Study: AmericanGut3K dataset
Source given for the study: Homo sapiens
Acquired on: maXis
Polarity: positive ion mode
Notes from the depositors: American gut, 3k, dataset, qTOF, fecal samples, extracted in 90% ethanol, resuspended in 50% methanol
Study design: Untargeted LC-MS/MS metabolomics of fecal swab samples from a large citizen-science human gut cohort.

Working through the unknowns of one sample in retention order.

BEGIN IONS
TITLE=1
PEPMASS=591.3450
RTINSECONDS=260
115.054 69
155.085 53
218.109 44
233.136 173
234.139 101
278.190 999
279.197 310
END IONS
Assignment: Ion formula probably C38H48NaO4+. A better scan would help confirm this.

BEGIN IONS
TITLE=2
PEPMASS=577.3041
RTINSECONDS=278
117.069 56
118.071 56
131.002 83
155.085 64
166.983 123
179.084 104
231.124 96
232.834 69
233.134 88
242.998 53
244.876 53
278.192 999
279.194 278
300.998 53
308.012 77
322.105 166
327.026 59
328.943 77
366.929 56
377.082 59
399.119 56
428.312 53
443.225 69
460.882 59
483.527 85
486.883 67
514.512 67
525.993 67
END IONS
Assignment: Fragments with one fitting formula: 155.085 C12H11+, 117.069 C9H9+.

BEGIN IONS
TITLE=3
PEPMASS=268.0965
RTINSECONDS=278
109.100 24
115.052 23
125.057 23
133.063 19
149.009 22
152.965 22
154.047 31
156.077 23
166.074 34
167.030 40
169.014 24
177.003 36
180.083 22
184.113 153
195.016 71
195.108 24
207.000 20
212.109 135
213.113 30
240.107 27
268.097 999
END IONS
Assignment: The ion is C16H14NO3+.
